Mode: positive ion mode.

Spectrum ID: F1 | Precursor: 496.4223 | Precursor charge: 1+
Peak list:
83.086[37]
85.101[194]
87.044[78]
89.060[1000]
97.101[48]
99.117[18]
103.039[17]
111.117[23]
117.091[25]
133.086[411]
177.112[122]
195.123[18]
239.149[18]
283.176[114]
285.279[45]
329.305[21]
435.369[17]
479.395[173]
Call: Tentatively 3,6,9,12,15,18-Hexaoxadotriacontan-1-ol, CCCCCCCCCCCCCCOCCOCCOCCOCCOCCOCCO or a related isomer (C26H54O7, [M+NH4]+). Class: Organooxygen compounds. (p = 0.59). Retention time: 6.9 min.
Peak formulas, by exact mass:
85.101: C6H13+
87.044: C4H7O2+
97.101: C7H13+
283.176: C12H27O7+
479.395: C26H55O7+ loss of NH3
Possible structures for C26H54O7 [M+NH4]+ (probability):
3,6,9,12,15,18-Hexaoxadotriacontan-1-ol, CCCCCCCCCCCCCCOCCOCCOCCOCCOCCOCCO 59%
not listed 41%

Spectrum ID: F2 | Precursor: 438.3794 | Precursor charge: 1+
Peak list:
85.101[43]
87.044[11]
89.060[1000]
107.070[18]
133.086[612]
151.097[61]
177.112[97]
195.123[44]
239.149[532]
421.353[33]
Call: Likely formula C23H48O6 ([M+NH4]+, ion C23H52NO6+). Class: Organooxygen compounds. (p = 0.89). Retention time: 6.9 min.
Peak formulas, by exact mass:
85.101: C6H13+
151.097: C6H15O4+
195.123: C8H19O5+
239.149: C10H23O6+ loss of C13H29N
Possible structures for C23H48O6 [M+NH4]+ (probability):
2-[2-[2-[2-(2-tridecoxyethoxy)ethoxy]ethoxy]ethoxy]ethanol, CCCCCCCCCCCCCOCCOCCOCCOCCOCCO 20%
CCCCCCCCCCCC(C)OCCOCCOCCOCCOCCO (in silico) 11%
not listed 69%

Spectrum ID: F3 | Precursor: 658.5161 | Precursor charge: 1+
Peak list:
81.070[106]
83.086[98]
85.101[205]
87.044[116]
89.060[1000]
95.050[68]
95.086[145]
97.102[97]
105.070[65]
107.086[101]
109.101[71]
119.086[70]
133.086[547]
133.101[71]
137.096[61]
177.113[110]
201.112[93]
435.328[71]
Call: Small ions: 137.096 C9H13O+, 133.101 C10H13+, 133.086 C6H13O3+, 119.086 C9H11+, 109.101 C8H13+, 107.086 C8H11+, 105.070 C8H9+, 97.102 C7H13+, 95.086 C7H11+, 95.050 C6H7O+, 89.060 C4H9O2+, 87.044 C4H7O2+, 85.101 C6H13+, 83.086 C6H11+, 81.070 C6H9+. Retention time: 6.9 min.

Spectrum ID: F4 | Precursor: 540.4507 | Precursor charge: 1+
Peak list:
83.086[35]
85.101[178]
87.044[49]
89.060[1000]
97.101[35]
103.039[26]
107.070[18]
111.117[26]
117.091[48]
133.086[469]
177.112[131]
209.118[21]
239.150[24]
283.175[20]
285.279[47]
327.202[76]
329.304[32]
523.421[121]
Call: Tentatively CCCCCCCCCCCCCCOCCOCCOCCOCCOCCOCCOCCO or a related isomer (C28H58O8, [M+NH4]+). Class: Organooxygen compounds. (p = 0.52). Retention time: 6.9 min.
Peak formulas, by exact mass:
85.101: C6H13+
87.044: C4H7O2+
117.091: C6H13O2+
285.279: C18H37O2+
327.202: C14H31O8+
523.421: C28H59O8+ loss of NH3
Possible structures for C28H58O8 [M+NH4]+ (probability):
CCCCCCCCCCCCCCOCCOCCOCCOCCOCCOCCOCCO 52%
not listed 48%

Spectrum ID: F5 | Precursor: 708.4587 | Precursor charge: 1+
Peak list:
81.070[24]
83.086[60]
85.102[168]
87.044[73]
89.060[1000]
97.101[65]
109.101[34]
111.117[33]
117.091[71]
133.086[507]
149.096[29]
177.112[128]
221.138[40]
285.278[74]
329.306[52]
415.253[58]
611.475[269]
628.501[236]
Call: Tentatively CCCCCCCCCCCCCCOCCOCCOCCOCCOCCOCCOCCOCCOCCOS(=O)(=O)O or a related isomer (C32H66O13S, [M+NH4]+). Class: Organic sulfuric acids and derivatives. (p = 0.58). Retention time: 7.0 min.
Peak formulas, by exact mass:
83.086: C6H11+
85.102: C6H13+
87.044: C4H7O2+
89.060: C4H9O2+
97.101: C7H13+
117.091: C6H13O2+
133.086: C6H13O3+
177.112: C8H17O4+
329.306: C20H41O3+
415.253: C18H39O10+
611.475: C32H67O10+ loss of H3NO3S
Possible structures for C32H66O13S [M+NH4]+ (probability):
CCCCCCCCCCCCCCOCCOCCOCCOCCOCCOCCOCCOCCOCCOS(=O)(=O)O 58%
not listed 42%

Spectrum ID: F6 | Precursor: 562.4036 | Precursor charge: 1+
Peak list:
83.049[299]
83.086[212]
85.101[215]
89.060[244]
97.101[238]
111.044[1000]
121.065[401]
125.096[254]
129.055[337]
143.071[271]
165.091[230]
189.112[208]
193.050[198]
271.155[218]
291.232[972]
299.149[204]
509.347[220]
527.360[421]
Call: Small ions: 143.071 C7H11O3+, 129.055 C6H9O3+, 125.096 C8H13O+, 121.065 C8H9O+, 111.044 C6H7O2+, 97.101 C7H13+, 89.060 C4H9O2+, 85.101 C6H13+, 83.086 C6H11+, 83.049 C5H7O+. Retention time: 7.0 min.

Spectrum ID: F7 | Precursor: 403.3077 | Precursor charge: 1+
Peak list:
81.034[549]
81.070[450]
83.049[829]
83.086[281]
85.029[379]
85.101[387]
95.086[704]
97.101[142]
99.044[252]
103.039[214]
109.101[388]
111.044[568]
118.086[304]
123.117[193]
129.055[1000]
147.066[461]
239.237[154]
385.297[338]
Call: Likely formula C22H42O6 ([M+H]+, ion C22H43O6+). (p = 0.72). Retention time: 7.0 min.
Peak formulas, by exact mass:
81.034: C5H5O+
81.070: C6H9+
83.049: C5H7O+
83.086: C6H11+
85.029: C4H5O2+
85.101: C6H13+
95.086: C7H11+
97.101: C7H13+
99.044: C5H7O2+
103.039: C4H7O3+
109.101: C8H13+
111.044: C6H7O2+
123.117: C9H15+
129.055: C6H9O3+
147.066: C6H11O4+
239.237: C16H31O+ loss of C6H12O5
Possible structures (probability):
Span 40, CCCCCCCCCCCCCCCC(=O)OCC(O)C1OCC(O)C1O as [M+H]+ 28%
CCCCCCCCCCCCCCCC(=O)OC(CO)C(O)C(O)C(O)CO as [M+H-H2O]+ 18%
CCCCCCCCCCCCCCCC(=O)OC(C(O)CO)C(O)C(O)CO as [M+H-H2O]+ 18%
2,3,4,5,6-pentahydroxyhexyl hexadecanoate, CCCCCCCCCCCCCCCC(=O)OCC(O)C(O)C(O)C(O)CO as [M+H-H2O]+ 10%
not listed 26%

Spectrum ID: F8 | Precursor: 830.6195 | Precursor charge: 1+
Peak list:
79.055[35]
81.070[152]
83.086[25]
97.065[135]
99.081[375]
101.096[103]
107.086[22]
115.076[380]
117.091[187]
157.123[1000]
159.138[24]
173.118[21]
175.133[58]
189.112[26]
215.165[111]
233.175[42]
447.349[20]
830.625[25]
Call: Best ion formula, uncertain: C42H88NO14+. (p = 0.63). Retention time: 7.0 min.
Peak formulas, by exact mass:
81.070: C6H9+
97.065: C6H9O+
99.081: C6H11O+
101.096: C6H13O+
115.076: C6H11O2+
117.091: C6H13O2+
157.123: C9H17O2+
175.133: C9H19O3+
215.165: C12H23O3+
233.175: C12H25O4+
830.625: precursor
Possible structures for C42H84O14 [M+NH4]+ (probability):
C=CCOCC(C)OCC(C)OCC(C)OCC(C)OCC(C)OCC(C)OCC(C)OCC(C)OCC(C)OCC(C)OCC(C)OCC(C)OCC(C)O (in silico) 15%
not listed 85%

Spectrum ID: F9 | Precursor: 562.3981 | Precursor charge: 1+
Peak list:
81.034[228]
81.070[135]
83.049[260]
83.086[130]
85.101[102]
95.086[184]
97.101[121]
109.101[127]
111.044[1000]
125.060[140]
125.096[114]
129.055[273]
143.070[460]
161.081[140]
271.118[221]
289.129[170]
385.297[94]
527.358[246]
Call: Likely formula C29H52O9 ([M+NH4]+, ion C29H56NO9+). (p = 0.82). Retention time: 7.1 min.
Peak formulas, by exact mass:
81.034: C5H5O+
81.070: C6H9+
83.049: C5H7O+
83.086: C6H11+
85.101: C6H13+
95.086: C7H11+
97.101: C7H13+
109.101: C8H13+
111.044: C6H7O2+
125.060: C7H9O2+
125.096: C8H13O+
129.055: C6H9O3+
143.070: C7H11O3+
161.081: C7H13O4+
271.118: C13H19O6+
289.129: C13H21O7+
385.297: C22H41O5+ loss of C7H15NO4
527.358: C29H51O8+ loss of H2O + NH3

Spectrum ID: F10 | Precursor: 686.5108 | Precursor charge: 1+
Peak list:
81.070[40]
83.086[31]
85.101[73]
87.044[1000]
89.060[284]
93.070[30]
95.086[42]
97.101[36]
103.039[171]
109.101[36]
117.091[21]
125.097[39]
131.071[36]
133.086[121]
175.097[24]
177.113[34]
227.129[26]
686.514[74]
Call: Small ions: 133.086 C6H13O3+, 103.039 C4H7O3+, 89.060 C4H9O2+, 87.044 C4H7O2+, 85.101 C6H13+. Retention time: 7.1 min.

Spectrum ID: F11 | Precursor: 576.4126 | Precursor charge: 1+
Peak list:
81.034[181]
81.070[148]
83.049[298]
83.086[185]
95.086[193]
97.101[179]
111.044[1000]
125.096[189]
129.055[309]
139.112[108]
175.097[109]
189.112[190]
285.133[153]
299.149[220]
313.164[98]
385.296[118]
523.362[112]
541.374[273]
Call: Tentatively CCCCCCCCCCCCCCCCCC(=O)OC(CO)C1OCC(O)C1OC(=O)CCCCC(=O)O or a related isomer (C30H54O9, [M+NH4]+). (p = 0.50). Retention time: 7.1 min.
Peak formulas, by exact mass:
81.034: C5H5O+
81.070: C6H9+
83.049: C5H7O+
83.086: C6H11+
95.086: C7H11+
97.101: C7H13+
111.044: C6H7O2+
125.096: C8H13O+
129.055: C6H9O3+
139.112: C9H15O+
175.097: C8H15O4+
189.112: C9H17O4+
285.133: C14H21O6+
299.149: C15H23O6+
313.164: C16H25O6+
385.296: C22H41O5+ loss of C8H17NO4
541.374: C30H53O8+ loss of H2O + NH3

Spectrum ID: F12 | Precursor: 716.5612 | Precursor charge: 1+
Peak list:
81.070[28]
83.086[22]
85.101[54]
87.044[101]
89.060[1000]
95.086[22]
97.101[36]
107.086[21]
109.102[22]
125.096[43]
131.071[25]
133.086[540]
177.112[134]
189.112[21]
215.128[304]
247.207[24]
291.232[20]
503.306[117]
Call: Small ions: 133.086 C6H13O3+, 89.060 C4H9O2+, 87.044 C4H7O2+, 85.101 C6H13+. Retention time: 7.1 min.

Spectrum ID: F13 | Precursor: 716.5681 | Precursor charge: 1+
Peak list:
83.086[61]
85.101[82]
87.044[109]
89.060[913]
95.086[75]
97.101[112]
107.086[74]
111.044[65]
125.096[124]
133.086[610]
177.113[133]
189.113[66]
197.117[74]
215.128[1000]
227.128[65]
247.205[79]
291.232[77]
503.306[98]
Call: Best ion formula, uncertain: C40H78NO9+. The call may need more than this one scan. (p = 0.67). Retention time: 7.1 min.
Peak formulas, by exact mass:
83.086: C6H11+
85.101: C6H13+
87.044: C4H7O2+
95.086: C7H11+
97.101: C7H13+
107.086: C8H11+
111.044: C6H7O2+
125.096: C8H13O+
189.113: C9H17O4+
197.117: C11H17O3+
215.128: C11H19O4+
227.128: C12H19O4+
247.205: C17H27O+
291.232: C19H31O2+

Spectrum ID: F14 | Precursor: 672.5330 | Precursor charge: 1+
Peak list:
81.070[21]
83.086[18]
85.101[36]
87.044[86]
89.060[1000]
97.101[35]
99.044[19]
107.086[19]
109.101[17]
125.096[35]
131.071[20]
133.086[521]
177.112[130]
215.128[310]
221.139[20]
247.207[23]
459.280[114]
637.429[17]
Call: Small ions: 133.086 C6H13O3+, 89.060 C4H9O2+, 87.044 C4H7O2+. Retention time: 7.1 min.

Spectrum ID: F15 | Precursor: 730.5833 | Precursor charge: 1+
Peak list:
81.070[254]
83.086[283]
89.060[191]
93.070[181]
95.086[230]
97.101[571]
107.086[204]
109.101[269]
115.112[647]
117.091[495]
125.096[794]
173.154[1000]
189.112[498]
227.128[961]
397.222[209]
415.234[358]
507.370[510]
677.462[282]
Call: Candidate ion formulas, none certain: C41H80NO9+ (score 0.67, explains 82%). Top candidate: [M+H]+ of C41H79NO9. Assuming C41H80NO9+: assigned ions: 397.222 C21H33O7+, 227.128 C12H19O4+, 189.112 C9H17O4+, 173.154 C10H21O2+, 125.096 C8H13O+, 117.091 C6H13O2+, 115.112 C7H15O+, 109.101 C8H13+, 107.086 C8H11+, 97.101 C7H13+, 95.086 C7H11+, 93.070 C7H9+, 83.086 C6H11+, 81.070 C6H9+. Retention time: 7.1 min.

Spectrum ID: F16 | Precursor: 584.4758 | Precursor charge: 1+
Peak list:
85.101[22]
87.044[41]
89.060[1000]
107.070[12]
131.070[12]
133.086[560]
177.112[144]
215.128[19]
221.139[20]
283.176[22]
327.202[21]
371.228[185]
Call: Tentatively CCCCCCCCCCCCCCOCCOCCOCCOCCOCCOCCOCCOCCO or a related isomer (C30H62O9, [M+NH4]+). Class: Organooxygen compounds. (p = 0.64). Retention time: 7.1 min.
Peak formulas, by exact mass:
87.044: C4H7O2+
89.060: C4H9O2+
133.086: C6H13O3+
177.112: C8H17O4+
371.228: C16H35O9+
Possible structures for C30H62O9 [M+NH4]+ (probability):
CCCCCCCCCCCCCCOCCOCCOCCOCCOCCOCCOCCOCCO 64%
not listed 36%

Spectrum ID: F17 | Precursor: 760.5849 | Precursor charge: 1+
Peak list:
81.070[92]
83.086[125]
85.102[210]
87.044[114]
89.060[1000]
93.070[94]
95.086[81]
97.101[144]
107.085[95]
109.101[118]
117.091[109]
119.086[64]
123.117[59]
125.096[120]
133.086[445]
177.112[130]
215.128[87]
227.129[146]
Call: Likely formula C42H79O8P ([M+NH4]+, ion C42H83NO8P+). This scan alone may not settle the call. (p = 0.74). Retention time: 7.2 min.
Peak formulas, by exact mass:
81.070: C6H9+
83.086: C6H11+
85.102: C6H13+
87.044: C4H7O2+
93.070: C7H9+
95.086: C7H11+
97.101: C7H13+
107.085: C8H11+
109.101: C8H13+
117.091: C6H13O2+
119.086: C9H11+
123.117: C9H15+
125.096: C8H13O+
215.128: C11H19O4+
227.129: C12H19O4+
Possible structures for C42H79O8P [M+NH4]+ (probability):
CCCCCCCCC=CCCCCCCCC(=O)OCC(COP(=O)(O)OCCC)OC(=O)CCCCCCCC=CCCCCCCCC 11%
CCCCCCCCCC=CCCCCCCCC(=O)OCC(COP(=O)(O)OC)OC(=O)CCCCCCCC=CCCCCCCCCC 6%
not listed 83%

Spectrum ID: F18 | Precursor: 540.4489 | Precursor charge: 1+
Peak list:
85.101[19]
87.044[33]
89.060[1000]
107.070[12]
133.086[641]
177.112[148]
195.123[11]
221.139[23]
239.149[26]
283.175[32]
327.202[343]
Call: Tentatively CCCCCCCCCCCCCCOCCOCCOCCOCCOCCOCCOCCO or a related isomer (C28H58O8, [M+NH4]+). Class: Organooxygen compounds. (p = 0.61). Retention time: 7.2 min.
Peak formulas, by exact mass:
327.202: C14H31O8+
Possible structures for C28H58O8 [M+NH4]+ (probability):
CCCCCCCCCCCCCCOCCOCCOCCOCCOCCOCCOCCO 61%
not listed 39%

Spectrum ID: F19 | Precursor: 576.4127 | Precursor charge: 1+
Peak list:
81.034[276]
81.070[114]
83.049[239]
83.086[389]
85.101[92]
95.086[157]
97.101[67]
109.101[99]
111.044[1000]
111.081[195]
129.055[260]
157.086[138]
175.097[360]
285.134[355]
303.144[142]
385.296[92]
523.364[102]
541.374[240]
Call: Tentatively CCCCCCCCCCCCCCCCCC(=O)OC(CO)C1OCC(O)C1OC(=O)CCCCC(=O)O or a related isomer (C30H54O9, [M+NH4]+). (p = 0.50). Retention time: 7.2 min.
Peak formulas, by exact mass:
81.034: C5H5O+
81.070: C6H9+
83.049: C5H7O+
83.086: C6H11+
85.101: C6H13+
95.086: C7H11+
97.101: C7H13+
109.101: C8H13+
111.044: C6H7O2+
111.081: C7H11O+
129.055: C6H9O3+
157.086: C8H13O3+
175.097: C8H15O4+
285.134: C14H21O6+
303.144: C14H23O7+
385.296: C22H41O5+ loss of C8H17NO4
523.364: C30H51O7+ loss of 2 H2O + NH3
541.374: C30H53O8+ loss of H2O + NH3

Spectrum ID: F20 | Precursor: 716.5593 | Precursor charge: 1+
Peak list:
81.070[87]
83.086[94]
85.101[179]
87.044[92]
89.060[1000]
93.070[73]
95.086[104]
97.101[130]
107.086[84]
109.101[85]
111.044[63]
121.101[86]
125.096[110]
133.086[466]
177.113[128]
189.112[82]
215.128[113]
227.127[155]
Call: Small ions: 133.086 C6H13O3+, 125.096 C8H13O+, 121.101 C9H13+, 111.044 C6H7O2+, 109.101 C8H13+, 107.086 C8H11+, 97.101 C7H13+, 95.086 C7H11+, 93.070 C7H9+, 89.060 C4H9O2+, 87.044 C4H7O2+, 85.101 C6H13+, 83.086 C6H11+, 81.070 C6H9+. Retention time: 7.2 min.

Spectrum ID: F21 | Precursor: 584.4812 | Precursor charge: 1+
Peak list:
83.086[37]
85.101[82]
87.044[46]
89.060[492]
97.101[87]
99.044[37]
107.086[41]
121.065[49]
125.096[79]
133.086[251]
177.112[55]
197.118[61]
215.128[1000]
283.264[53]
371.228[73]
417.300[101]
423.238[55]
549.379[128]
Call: Small ions: 133.086 C6H13O3+, 125.096 C8H13O+, 97.101 C7H13+, 89.060 C4H9O2+, 85.101 C6H13+. Retention time: 7.2 min.

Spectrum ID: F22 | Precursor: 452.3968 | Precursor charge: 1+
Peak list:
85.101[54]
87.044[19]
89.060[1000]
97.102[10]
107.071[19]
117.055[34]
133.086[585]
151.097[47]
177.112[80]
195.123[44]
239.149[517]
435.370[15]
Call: [M+NH4]+ of C24H50O6; probably CCCCCCCCCCCCCCOCCOCCOCCOCCOCCO or a near isomer. Class: Organooxygen compounds. (p = 0.75). Retention time: 7.2 min.
Peak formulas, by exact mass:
85.101: C6H13+
151.097: C6H15O4+
195.123: C8H19O5+
239.149: C10H23O6+
Possible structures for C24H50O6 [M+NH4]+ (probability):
CCCCCCCCCCCCCCOCCOCCOCCOCCOCCO 75%
not listed 25%

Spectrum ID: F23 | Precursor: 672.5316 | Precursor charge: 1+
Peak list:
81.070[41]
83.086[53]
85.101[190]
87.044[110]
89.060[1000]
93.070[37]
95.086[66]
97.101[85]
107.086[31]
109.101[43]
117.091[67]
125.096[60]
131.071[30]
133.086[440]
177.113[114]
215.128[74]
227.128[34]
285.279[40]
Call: Small ions: 133.086 C6H13O3+, 125.096 C8H13O+, 117.091 C6H13O2+, 97.101 C7H13+, 95.086 C7H11+, 89.060 C4H9O2+, 87.044 C4H7O2+, 85.101 C6H13+, 83.086 C6H11+. Retention time: 7.2 min.

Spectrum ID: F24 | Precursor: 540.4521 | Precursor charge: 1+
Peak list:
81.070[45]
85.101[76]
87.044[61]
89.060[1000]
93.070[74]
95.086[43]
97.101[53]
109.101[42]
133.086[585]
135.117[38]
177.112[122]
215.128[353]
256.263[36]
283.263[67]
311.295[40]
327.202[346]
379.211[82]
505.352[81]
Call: Small ions: 133.086 C6H13O3+, 97.101 C7H13+, 93.070 C7H9+, 89.060 C4H9O2+, 87.044 C4H7O2+, 85.101 C6H13+. Retention time: 7.2 min.

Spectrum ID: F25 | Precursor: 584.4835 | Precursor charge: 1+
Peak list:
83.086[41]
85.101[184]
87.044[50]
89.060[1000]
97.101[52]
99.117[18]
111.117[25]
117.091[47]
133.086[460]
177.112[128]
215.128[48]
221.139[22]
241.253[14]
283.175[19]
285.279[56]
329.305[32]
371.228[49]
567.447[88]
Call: Small ions: 133.086 C6H13O3+, 97.101 C7H13+, 89.060 C4H9O2+, 85.101 C6H13+. Retention time: 7.2 min.

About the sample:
Organism listed for the study: Homo sapiens
Acquired on: Q Exactive
Study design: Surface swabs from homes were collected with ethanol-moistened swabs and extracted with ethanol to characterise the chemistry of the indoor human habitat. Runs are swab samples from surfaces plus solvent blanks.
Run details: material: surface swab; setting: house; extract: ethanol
Data set: Homechem LCMS data
MassIVE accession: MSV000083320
